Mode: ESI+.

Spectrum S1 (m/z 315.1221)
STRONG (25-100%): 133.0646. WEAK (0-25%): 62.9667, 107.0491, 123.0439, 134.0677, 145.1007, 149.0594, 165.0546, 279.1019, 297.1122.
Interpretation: [M+H]+ of C18H18O5; a weak lead is 6-Hydroxyenterolactone, O=C1OCC(Cc2cccc(O)c2)C1Cc1cc(O)ccc1O or something close to it. Likely class: Furanoid lignans. Retention 215 s.
Structure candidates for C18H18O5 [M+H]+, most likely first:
  5-Hydroxyenterolactone, O=C1OCC(Cc2cccc(O)c2)C1Cc1cc(O)cc(O)c1: 0.26
  4'-Hydroxyenterolactone, O=C1OCC(Cc2ccc(O)c(O)c2)C1Cc1cccc(O)c1: 0.10
  4-Hydroxyenterolactone, O=C1OCC(Cc2cccc(O)c2)C1Cc1ccc(O)c(O)c1: 0.08
  6'-Hydroxyenterolactone, O=C1OCC(Cc2cc(O)ccc2O)C1Cc1cccc(O)c1: 0.04
  6-Hydroxyenterolactone, O=C1OCC(Cc2cccc(O)c2)C1Cc1cc(O)ccc1O: 0.04
  none of these: 0.48
Peak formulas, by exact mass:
  297.1122 = C18H17O4+ loss of H2O
  279.1019 = C18H15O3+ loss of 2 H2O
  165.0546 = C9H9O3+
  149.0594 = C9H9O2+
  145.1007 = C11H13+
  133.0646 = C9H9O+
  123.0439 = C7H7O2+
  107.0491 = C7H7O+

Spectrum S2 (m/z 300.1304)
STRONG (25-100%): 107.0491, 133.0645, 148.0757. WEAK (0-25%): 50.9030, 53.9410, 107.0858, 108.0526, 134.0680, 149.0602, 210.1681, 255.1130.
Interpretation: Best ion formula, uncertain: C18H19O4+. The selected precursor is its M+1 isotope peak. Retention 216 s.

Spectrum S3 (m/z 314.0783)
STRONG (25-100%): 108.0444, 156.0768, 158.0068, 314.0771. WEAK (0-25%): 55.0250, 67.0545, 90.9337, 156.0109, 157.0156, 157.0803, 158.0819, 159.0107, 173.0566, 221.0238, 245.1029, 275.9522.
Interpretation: Small ions: 156.0768 C6H10N3O2+, 108.0444 C6H6NO+, 67.0545 C5H7+. No confident formula. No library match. Retention 220 s.

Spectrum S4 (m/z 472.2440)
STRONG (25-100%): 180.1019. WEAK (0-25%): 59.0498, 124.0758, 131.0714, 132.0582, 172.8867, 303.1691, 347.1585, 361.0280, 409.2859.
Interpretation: Ranked ion formulas (unconfirmed): C25H34N3O6+ (66% of fragment height). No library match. Retention 226 s.

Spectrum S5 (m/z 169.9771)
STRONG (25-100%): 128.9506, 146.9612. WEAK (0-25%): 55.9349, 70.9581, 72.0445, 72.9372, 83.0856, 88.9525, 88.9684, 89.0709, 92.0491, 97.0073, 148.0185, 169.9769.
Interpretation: Reads as inorganic or metal-containing ion. Retention 233 s.

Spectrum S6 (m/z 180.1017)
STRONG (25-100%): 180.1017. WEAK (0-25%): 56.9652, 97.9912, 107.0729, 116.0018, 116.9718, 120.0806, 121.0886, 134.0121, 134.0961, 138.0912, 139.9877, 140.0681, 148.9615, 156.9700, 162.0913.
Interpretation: Ion formula C10H14NO2+; adduct and structure open. Retention 234 s.

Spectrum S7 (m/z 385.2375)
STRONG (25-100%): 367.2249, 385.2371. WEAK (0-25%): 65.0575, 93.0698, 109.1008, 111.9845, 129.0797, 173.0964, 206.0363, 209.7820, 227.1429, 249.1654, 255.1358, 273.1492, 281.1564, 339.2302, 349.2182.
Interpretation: Ion formula C24H33O4+; adduct and structure open. Retention 237 s.

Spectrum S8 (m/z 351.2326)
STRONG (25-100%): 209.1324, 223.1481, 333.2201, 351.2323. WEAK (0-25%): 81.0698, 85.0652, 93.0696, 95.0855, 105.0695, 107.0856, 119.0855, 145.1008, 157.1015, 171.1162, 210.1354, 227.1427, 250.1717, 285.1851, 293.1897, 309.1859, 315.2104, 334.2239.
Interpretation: Best ion formula, uncertain: C24H31O2+. Retention 242 s.
Structure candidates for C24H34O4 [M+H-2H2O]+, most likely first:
  12alpha-hydroxy-3-oxochola-4,6-dien-24-oate, CC(CCC(=O)O)C1CCC2C3C=CC4=CC(=O)CCC4(C)C3CC(O)C12C: 0.14
  none of these: 0.86
Peak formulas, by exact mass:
  351.2323 = C24H31O2+ (precursor)
  333.2201 = C24H29O+ loss of H2O
  315.2104 = C24H27+ loss of 2 H2O
  293.1897 = C21H25O+ loss of C3H6O
  285.1851 = C19H25O2+ loss of C5H6
  227.1427 = C16H19O+
  223.1481 = C17H19+
  209.1324 = C16H17+
  171.1162 = C13H15+
  157.1015 = C12H13+
  145.1008 = C11H13+
  119.0855 = C9H11+
  107.0856 = C8H11+
  105.0695 = C8H9+
  95.0855 = C7H11+
  93.0696 = C7H9+
  85.0652 = C5H9O+
  81.0698 = C6H9+

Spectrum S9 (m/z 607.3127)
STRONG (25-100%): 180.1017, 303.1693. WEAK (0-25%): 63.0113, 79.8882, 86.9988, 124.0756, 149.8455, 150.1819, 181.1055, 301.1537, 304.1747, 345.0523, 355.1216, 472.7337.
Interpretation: C33H43N4O7+; most likely C33H42N4O7 as [M+H]+. No structure assigned. Retention 245 s.
Peak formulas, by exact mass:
  303.1693 = C17H23N2O3+
  180.1017 = C10H14NO2+
  124.0756 = C7H10NO+

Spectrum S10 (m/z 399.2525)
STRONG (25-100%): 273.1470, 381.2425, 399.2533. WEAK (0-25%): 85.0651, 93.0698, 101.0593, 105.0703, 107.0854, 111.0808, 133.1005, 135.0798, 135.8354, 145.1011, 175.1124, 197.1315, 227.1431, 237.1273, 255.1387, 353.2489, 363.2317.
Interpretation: Ion formula C25H35O4+; adduct and structure open. Retention 250 s.
Peak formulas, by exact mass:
  399.2533 = C25H35O4+ (precursor)
  381.2425 = C25H33O3+ loss of H2O
  363.2317 = C25H31O2+ loss of 2 H2O
  255.1387 = C17H19O2+
  237.1273 = C17H17O+
  227.1431 = C16H19O+
  197.1315 = C15H17+
  175.1124 = C12H15O+
  145.1011 = C11H13+
  135.0798 = C9H11O+
  133.1005 = C10H13+
  111.0808 = C7H11O+
  107.0854 = C8H11+
  105.0703 = C8H9+
  101.0593 = C5H9O2+
  93.0698 = C7H9+
  85.0651 = C5H9O+

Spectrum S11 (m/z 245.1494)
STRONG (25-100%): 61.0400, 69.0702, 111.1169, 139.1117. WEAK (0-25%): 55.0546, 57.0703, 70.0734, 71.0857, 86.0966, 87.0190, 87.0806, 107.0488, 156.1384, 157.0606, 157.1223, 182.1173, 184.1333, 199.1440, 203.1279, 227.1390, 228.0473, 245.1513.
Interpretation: Tentatively 2-(carbamoylcarbamoyl)-2-ethyl-3-methylhexanoic acid, CCCC(C)C(CC)(C(=O)O)C(=O)NC(N)=O (C11H20N2O4, [M+H]+). Likely class: Carboxylic acids and derivatives. Retention 250 s.
Structure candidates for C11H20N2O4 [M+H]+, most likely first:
  2-(carbamoylcarbamoyl)-2-ethyl-3-methylhexanoic acid, CCCC(C)C(CC)(C(=O)O)C(=O)NC(N)=O: 0.67
  none of these: 0.33
Peak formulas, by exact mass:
  245.1513 = C11H21N2O4+ (precursor)
  227.1390 = C11H19N2O3+ loss of H2O
  199.1440 = C10H19N2O2+ loss of CH2O2
  157.1223 = C9H17O2+ loss of C2H4N2O2
  156.1384 = C9H18NO+ loss of C2H3NO3
  139.1117 = C9H15O+
  111.1169 = C8H15+
  87.0190 = C2H3N2O2+
  86.0966 = C5H12N+
  71.0857 = C5H11+
  69.0702 = C5H9+
  57.0703 = C4H9+

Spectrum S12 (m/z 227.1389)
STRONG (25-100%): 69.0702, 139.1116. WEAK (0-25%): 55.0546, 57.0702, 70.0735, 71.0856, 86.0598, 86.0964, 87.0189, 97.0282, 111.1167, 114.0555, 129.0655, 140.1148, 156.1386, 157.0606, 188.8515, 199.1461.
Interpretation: Tentatively pentobarbital, CCCC(C)C1(CC)C(=O)NC(=O)NC1=O (C11H18N2O3, [M+H]+). Likely class: Diazines. Retention 251 s.
Structure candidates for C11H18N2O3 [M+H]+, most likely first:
  pentobarbital, CCCC(C)C1(CC)C(=O)NC(=O)NC1=O: 0.66
  Amobarbital, CCC1(CCC(C)C)C(=O)N=C(O)NC1=O: 0.20
  none of these: 0.14
Peak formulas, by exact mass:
  157.0606 = C6H9N2O3+ loss of C5H10
  156.1386 = C9H18NO+ loss of C2HNO2
  139.1116 = C9H15O+ loss of C2H4N2O2
  111.1167 = C8H15+
  87.0189 = C2H3N2O2+
  69.0702 = C5H9+
  55.0546 = C4H7+

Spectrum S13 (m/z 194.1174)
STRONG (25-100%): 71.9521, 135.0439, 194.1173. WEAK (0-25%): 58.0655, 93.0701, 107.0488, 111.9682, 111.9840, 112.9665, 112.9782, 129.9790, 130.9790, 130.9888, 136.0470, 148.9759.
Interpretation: C11H16NO2+; most likely C11H16NO2 as [M]+. No structure assigned. Retention 252 s.
Structure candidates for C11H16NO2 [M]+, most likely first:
  (4-carboxyphenyl)methyl-trimethylazanium, C[N+](C)(C)Cc1ccc(C(=O)O)cc1: 0.48
  (3-carboxyphenyl)methyl-trimethylazanium, C[N+](C)(C)Cc1cccc(C(=O)O)c1: 0.03
  none of these: 0.49
Peak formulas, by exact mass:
  194.1173 = C11H16NO2+ (precursor)
  135.0439 = C8H7O2+ loss of C3H9N
  107.0488 = C7H7O+ loss of C4H9NO
  58.0655 = C3H8N+

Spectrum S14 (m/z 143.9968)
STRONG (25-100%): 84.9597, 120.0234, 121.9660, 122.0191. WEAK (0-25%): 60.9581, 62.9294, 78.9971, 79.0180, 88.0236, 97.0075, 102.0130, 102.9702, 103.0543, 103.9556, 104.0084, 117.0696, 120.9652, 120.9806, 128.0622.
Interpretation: Reads as inorganic or metal-containing ion. A better scan would help confirm this. Retention 262 s.

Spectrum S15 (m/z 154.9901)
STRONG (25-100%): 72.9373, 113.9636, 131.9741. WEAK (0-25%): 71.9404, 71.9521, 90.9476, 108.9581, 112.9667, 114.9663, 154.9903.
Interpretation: Reads as inorganic or metal-containing ion. Retention 269 s.

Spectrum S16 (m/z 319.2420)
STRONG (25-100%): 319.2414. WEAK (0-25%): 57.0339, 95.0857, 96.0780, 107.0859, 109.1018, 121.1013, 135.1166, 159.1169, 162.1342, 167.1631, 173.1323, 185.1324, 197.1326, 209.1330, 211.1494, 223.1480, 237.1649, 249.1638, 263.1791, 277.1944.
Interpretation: Best ion formula, uncertain: C24H31+. Retention 270 s.
Peak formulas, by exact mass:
  319.2414 = C24H31+ (precursor)
  277.1944 = C21H25+ loss of C3H6
  263.1791 = C20H23+ loss of C4H8
  249.1638 = C19H21+ loss of C5H10
  223.1480 = C17H19+ loss of C7H12
  209.1330 = C16H17+
  197.1326 = C15H17+
  185.1324 = C14H17+
  173.1323 = C13H17+
  159.1169 = C12H15+
  135.1166 = C10H15+
  121.1013 = C9H13+
  109.1018 = C8H13+
  107.0859 = C8H11+
  95.0857 = C7H11+

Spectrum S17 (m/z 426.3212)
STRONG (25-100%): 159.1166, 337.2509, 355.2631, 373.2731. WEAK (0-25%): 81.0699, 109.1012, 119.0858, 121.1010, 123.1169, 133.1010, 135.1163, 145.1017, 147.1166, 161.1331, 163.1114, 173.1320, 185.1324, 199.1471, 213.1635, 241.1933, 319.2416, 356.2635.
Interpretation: [M+NH4]+ of C24H40O5, probably Muricholic acid, CC(CCC(=O)O)C1CCC2C3C(O)C(O)C4CC(O)CCC4(C)C3CCC12C. Likely class: Steroids and steroid derivatives. Retention 272 s.
Structure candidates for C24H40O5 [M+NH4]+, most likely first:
  Muricholic acid, CC(CCC(=O)O)C1CCC2C3C(O)C(O)C4CC(O)CCC4(C)C3CCC12C: 0.72
  CC(CCC(=O)O)C1CCC2C3C(O)CC4CC(O)CCC4(C)C3C(O)CC12C: 0.05
  none of these: 0.23
Peak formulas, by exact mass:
  373.2731 = C24H37O3+ loss of 2 H2O + NH3
  355.2631 = C24H35O2+ loss of H9NO3
  213.1635 = C16H21+
  199.1471 = C15H19+
  185.1324 = C14H17+
  173.1320 = C13H17+
  163.1114 = C11H15O+
  161.1331 = C12H17+
  159.1166 = C12H15+
  147.1166 = C11H15+
  145.1017 = C11H13+
  135.1163 = C10H15+
  133.1010 = C10H13+
  123.1169 = C9H15+
  121.1010 = C9H13+
  119.0858 = C9H11+
  109.1012 = C8H13+
  81.0699 = C6H9+

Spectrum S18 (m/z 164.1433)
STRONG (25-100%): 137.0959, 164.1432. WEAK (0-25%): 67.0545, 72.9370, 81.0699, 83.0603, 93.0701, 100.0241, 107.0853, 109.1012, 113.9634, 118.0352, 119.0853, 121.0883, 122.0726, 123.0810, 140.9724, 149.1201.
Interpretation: Ion formula C11H18N+; adduct and structure open. A better scan would help confirm this. Retention 272 s.

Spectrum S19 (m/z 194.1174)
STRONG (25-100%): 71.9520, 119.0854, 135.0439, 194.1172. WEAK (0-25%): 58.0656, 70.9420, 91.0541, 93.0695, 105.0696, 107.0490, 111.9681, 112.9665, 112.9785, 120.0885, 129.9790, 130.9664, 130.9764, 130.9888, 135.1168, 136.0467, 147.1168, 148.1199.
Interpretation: C11H16NO2+; most likely C11H16NO2 as [M]+. No structure assigned. Retention 274 s.

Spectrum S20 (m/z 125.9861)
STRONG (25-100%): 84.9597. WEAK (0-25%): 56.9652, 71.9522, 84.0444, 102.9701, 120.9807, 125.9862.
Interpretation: Likely calcium adduct ion: CaC3H4NO2+. Retention 278 s.

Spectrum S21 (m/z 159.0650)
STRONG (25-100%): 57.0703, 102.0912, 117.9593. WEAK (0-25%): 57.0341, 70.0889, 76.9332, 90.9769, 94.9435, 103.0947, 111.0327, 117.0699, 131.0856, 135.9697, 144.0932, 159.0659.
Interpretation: Reads as inorganic or metal-containing ion. A better scan would help confirm this. Retention 278 s.

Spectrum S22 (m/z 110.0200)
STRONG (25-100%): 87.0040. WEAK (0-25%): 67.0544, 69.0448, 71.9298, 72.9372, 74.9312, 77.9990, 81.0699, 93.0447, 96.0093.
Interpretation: Likely magnesium adduct ion: MgC2H4N3O+. A better scan would help confirm this. Retention 285 s.

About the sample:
Source: Rattus
Instrument: Q Exactive
Preparation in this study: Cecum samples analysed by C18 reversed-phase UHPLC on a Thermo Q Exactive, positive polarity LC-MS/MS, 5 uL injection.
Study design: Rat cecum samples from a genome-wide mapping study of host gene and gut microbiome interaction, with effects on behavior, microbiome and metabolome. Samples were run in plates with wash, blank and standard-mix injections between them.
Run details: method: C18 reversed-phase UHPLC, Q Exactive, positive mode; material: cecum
Study: SEED - Rat Cecum
